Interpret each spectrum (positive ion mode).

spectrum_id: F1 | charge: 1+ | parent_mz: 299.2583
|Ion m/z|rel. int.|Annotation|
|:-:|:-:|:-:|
|55.055|32|C4H7+|
|57.071|100|C4H9+|
|67.055|35|C5H7+|
|69.071|81|C5H9+|
|71.086|46|C5H11+|
|74.097|35||
|81.070|75|C6H9+|
|83.086|82|C6H11+|
|85.102|40|C6H13+|
|93.070|22|C7H9+|
|95.086|70|C7H11+|
|97.102|51|C7H13+|
|99.081|26|C6H11O+|
|105.070|16|C8H9+|
|107.086|15|C8H11+|
|109.101|43|C8H13+|
|111.117|21|C8H15+|
|119.086|15|C9H11+|
|121.102|22|C9H13+|
|123.117|19|C9H15+|
|127.112|19|C8H15O+|
|133.101|22|C10H13+|
|147.081|32||
|147.117|17|C11H15+|
|161.133|22|C12H17+|
|179.071|26||
|245.226|20|C18H29+ loss of 3 H2O|
|253.195|17||
$$$$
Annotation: Likely formula C18H34O3 ([M+H]+, ion C18H35O3+). Likely class: Fatty Acyls. RT = 318 s

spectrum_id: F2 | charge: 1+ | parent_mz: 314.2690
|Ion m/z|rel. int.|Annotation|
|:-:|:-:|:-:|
|55.055|4|C4H7+|
|57.071|27|C4H9+|
|67.055|4||
|69.070|8|C5H9+|
|71.086|23|C5H11+|
|76.040|77|C2H6NO2+|
|80.948|4||
|81.071|9|C6H9+|
|83.086|9|C6H11+|
|85.102|13|C6H13+|
|95.086|13|C7H11+|
|97.102|5|C7H13+|
|109.102|4|C8H13+|
|123.117|4|C9H15+|
|146.060|100||
|296.296|4||
$$$$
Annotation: N-palmitoylglycine, CCCCCCCCCCCCCCCC(=O)NCC(=O)O or a close isomer (C18H35NO3, [M+H]+). Likely class: Carboxylic acids and derivatives. RT = 323 s.
Structure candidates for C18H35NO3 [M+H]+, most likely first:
  N-palmitoylglycine, CCCCCCCCCCCCCCCC(=O)NCC(=O)O 0.94
  none of these 0.06

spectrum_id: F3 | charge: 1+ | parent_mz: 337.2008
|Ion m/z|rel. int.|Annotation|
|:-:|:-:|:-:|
|55.055|7|C4H7+|
|57.034|5|C3H5O+|
|57.071|6|C4H9+|
|67.055|9|C5H7+|
|69.034|6|C4H5O+|
|69.070|7|C5H9+|
|71.050|7|C4H7O+|
|79.055|7|C6H7+|
|81.071|12|C6H9+|
|83.050|4|C5H7O+|
|83.086|8|C6H11+|
|85.029|4|C4H5O2+|
|85.065|9|C5H9O+|
|91.055|5|C7H7+|
|93.070|8|C7H9+|
|95.086|8|C7H11+|
|107.086|3||
|109.065|6|C7H9O+|
|109.102|6|C8H13+|
|111.081|10|C7H11O+|
|125.096|4||
|127.075|4|C7H11O2+|
|133.101|6|C10H13+|
|147.081|100|C10H11O+|
|149.096|24|C10H13O+|
|153.091|5|C9H13O2+|
|155.107|3||
|171.102|3||
$$$$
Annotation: Best ion formula, uncertain: C19H29O5+. RT = 325 s

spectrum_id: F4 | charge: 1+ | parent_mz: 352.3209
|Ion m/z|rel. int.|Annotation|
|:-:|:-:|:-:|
|55.019|9|C3H3O+|
|55.055|16|C4H7+|
|57.071|20|C4H9+|
|67.055|62|C5H7+|
|69.071|36|C5H9+|
|71.086|15|C5H11+|
|74.097|11||
|79.055|8|C6H7+|
|81.070|100|C6H9+|
|83.086|39|C6H11+|
|93.070|18|C7H9+|
|95.086|97|C7H11+|
|97.065|8|C6H9O+|
|97.102|20|C7H13+|
|107.086|15|C8H11+|
|109.102|53|C8H13+|
|121.101|19|C9H13+|
|123.117|26|C9H15+|
|133.101|7|C10H13+|
|135.117|13|C10H15+|
|137.133|11|C10H17+|
|141.127|7|C9H17O+|
|149.133|10|C11H17+|
|153.127|7|C10H17O+|
|161.133|6|C12H17+|
|307.299|7||
|317.284|14|C22H37O+ loss of H2O + NH3|
|335.294|42|C22H39O2+ loss of NH3|
$$$$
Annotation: Tentatively the lipid FA 22:3 (C22H38O2, [M+NH4]+). RT = 327 s

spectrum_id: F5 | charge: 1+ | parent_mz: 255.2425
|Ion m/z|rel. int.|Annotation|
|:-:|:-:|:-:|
|55.055|9|C4H7+|
|57.071|9|C4H9+|
|62.982|3||
|69.070|18|C5H9+|
|70.066|7|C4H8N+|
|71.086|5|C5H11+|
|80.948|40||
|81.070|6|C6H9+|
|83.086|10|C6H11+|
|84.081|9|C5H10N+|
|95.086|4|C7H11+|
|97.102|5|C7H13+|
|214.217|100|C13H28NO+ loss of C2H3N|
$$$$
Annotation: Best ion formula, uncertain: C15H31N2O+. Another ion of the same compound would help confirm this. RT = 328 s

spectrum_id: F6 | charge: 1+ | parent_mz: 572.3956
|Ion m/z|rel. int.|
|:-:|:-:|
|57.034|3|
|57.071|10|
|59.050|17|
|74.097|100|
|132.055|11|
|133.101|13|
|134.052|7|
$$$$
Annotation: Low-mass fragments fit 133.101 C10H13+, 74.097 C4H12N+. Formula: undetermined. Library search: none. RT = 330 s

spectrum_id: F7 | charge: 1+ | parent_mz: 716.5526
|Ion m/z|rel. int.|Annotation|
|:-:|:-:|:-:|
|57.034|4||
|59.050|14|C3H7O+|
|74.097|7||
|87.045|9|C4H7O2+|
|89.060|100|C4H9O2+|
|133.086|47|C6H13O3+|
|177.112|12|C8H17O4+|
$$$$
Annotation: Likely formula C36H74O12 ([M+NH4]+, ion C36H78NO12+). Likely class: Organooxygen compounds. RT = 330 s.
Structure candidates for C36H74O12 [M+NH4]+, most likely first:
  CCCCCCCCCCCCCCOCCOCCOCCOCCOCCOCCOCCOCCOCCOCCOCCO 0.46
  none of these 0.54

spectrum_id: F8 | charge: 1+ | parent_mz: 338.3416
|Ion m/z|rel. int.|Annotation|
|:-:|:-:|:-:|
|55.055|41|C4H7+|
|57.071|77|C4H9+|
|67.055|23|C5H7+|
|69.071|100|C5H9+|
|71.086|61|C5H11+|
|81.071|54|C6H9+|
|83.086|99|C6H11+|
|85.102|30|C6H13+|
|93.070|21|C7H9+|
|95.086|46|C7H11+|
|97.065|16|C6H9O+|
|97.102|76|C7H13+|
|100.076|22|C5H10NO+|
|107.086|20|C8H11+|
|109.101|34|C8H13+|
|111.080|18|C7H11O+|
|111.117|33|C8H15+|
|114.092|25|C6H12NO+|
|121.101|29|C9H13+|
|123.117|18|C9H15+|
|125.096|15|C8H13O+|
|135.117|31|C10H15+|
|148.084|15||
|149.133|20|C11H17+|
|217.258|32||
|303.302|17||
|321.315|19||
|338.343|36|precursor|
$$$$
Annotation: Probably FA 22:1 amide, C22H43NO, as [M+H]+. RT = 330 s

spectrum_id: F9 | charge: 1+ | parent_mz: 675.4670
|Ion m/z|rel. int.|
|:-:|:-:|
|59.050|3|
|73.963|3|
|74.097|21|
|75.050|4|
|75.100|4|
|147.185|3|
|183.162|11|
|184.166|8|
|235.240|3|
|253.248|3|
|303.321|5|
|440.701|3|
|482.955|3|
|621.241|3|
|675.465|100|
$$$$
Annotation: Best ion formula, uncertain: C34H68NaO11+. Another ion of the same compound would help confirm this. RT = 337 s

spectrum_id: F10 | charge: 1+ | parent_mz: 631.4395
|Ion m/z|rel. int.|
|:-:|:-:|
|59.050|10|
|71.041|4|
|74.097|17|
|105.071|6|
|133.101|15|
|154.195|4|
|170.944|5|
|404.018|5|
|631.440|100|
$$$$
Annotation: Composition C32H64NaO10+; not identified further. Another ion of the same compound would help confirm this. RT = 338 s

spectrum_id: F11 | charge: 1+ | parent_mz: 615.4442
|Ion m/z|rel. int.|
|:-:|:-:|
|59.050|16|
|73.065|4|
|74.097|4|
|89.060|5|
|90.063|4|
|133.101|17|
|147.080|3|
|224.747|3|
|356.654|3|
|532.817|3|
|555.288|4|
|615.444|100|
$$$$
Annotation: Low-mass fragments fit 133.101 C10H13+, 89.060 C4H9O2+, 73.065 C4H9O+. Formula: undetermined. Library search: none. RT = 351 s

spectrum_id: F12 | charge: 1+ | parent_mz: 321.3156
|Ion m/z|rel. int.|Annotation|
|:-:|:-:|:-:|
|55.055|47|C4H7+|
|57.071|40|C4H9+|
|67.055|38|C5H7+|
|69.071|100|C5H9+|
|71.050|8|C4H7O+|
|71.086|20|C5H11+|
|79.055|10|C6H7+|
|81.070|66|C6H9+|
|83.086|85|C6H11+|
|85.102|11|C6H13+|
|93.070|17|C7H9+|
|95.086|68|C7H11+|
|97.102|71|C7H13+|
|107.086|10|C8H11+|
|109.102|42|C8H13+|
|111.081|10|C7H11O+|
|111.117|31|C8H15+|
|121.102|20|C9H13+|
|123.117|20|C9H15+|
|125.133|7|C9H17+|
|135.117|21|C10H15+|
|137.133|12|C10H17+|
|149.133|11|C11H17+|
|151.148|8|C11H19+|
|163.148|9|C12H19+|
|303.305|30|C22H39+ loss of H2O|
|303.347|10||
|321.316|59|precursor|
$$$$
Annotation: Likely formula C22H42O2 ([M+H-H2O]+, ion C22H41O+). Likely class: Fatty Acyls. RT = 366 s

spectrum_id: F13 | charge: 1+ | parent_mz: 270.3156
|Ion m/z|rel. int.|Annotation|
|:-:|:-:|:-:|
|57.071|23|C4H9+|
|63.953|5||
|63.957|4||
|66.910|5||
|71.086|22|C5H11+|
|85.102|10|C6H13+|
|163.910|5||
|193.003|5||
|266.313|5||
|270.315|100|precursor|
$$$$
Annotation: Composition C18H40N+; not identified further. A better scan would help confirm this. RT = 395 s

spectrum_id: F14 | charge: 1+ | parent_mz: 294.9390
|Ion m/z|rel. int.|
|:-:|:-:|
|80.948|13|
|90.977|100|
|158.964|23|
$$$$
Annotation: Reads as inorganic or metal-containing ion. RT = 455 s

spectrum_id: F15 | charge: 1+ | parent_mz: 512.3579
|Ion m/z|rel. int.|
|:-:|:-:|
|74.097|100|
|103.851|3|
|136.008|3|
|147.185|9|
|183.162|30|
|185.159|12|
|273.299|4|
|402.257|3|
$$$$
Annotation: Low-mass fragments fit 74.097 C4H12N+. Tentative formulas, best first: C28H50NO7+ 0.31. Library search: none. RT = 473 s

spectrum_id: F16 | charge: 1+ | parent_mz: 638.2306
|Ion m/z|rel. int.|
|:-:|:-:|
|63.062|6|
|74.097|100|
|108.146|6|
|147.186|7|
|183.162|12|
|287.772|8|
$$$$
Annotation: Low-mass fragments fit 74.097 C4H12N+. Tentative formulas, best first: C26H40NO17+ 0.12. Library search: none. RT = 475 s

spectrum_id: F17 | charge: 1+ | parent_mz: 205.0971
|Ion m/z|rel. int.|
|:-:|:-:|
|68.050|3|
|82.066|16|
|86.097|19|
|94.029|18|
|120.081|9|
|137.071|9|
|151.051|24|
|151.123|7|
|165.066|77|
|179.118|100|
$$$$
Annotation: Low-mass fragments fit 137.071 C7H9N2O+, 120.081 C8H10N+, 94.029 C5H4NO+, 86.097 C5H12N+, 82.066 C5H8N+. Formula: undetermined. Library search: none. RT = 481 s

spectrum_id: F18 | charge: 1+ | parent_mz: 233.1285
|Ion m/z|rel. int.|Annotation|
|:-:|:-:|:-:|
|86.060|13|C4H8NO+|
|91.055|4|C7H7+|
|120.081|100|C8H10N+|
|131.049|9|C9H7O+|
|220.036|5||
|220.061|7||
|233.128|12|precursor|
$$$$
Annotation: Likely formula C13H16N2O2 ([M+H]+, ion C13H17N2O2+). Likely class: Carboxylic acids and derivatives. RT = 485 s.
Structure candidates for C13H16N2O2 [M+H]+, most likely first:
  NC(Cc1ccccc1)C(=O)N1CCCC1=O (in silico) 0.09
  3-benzyl-1,6-dimethylpiperazine-2,5-dione, CC1C(=O)NC(Cc2ccccc2)C(=O)N1C 0.04
  none of these 0.87

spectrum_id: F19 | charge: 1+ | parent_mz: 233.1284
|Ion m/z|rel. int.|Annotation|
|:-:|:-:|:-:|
|70.066|4||
|86.061|12|C4H8NO+|
|89.869|3||
|120.081|100|C8H10N+|
|131.049|14|C9H7O+|
|167.939|8||
|216.101|5||
|219.217|8||
|219.241|8||
|233.128|7|precursor|
$$$$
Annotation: Likely formula C13H16N2O2 ([M+H]+, ion C13H17N2O2+). RT = 509 s.
Structure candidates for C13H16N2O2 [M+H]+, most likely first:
  NC(Cc1ccccc1)C(=O)N1CCCC1=O (in silico) 0.09
  3-benzyl-1,6-dimethylpiperazine-2,5-dione, CC1C(=O)NC(Cc2ccccc2)C(=O)N1C 0.04
  none of these 0.87

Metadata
Source: Bacillus subtilis
Study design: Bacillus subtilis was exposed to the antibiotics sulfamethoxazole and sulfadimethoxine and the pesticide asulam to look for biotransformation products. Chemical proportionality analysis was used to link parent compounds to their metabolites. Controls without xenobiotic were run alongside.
Treatment: asulam
Data set: ChemProp2-Xenobiotic Metabolism
Keywords: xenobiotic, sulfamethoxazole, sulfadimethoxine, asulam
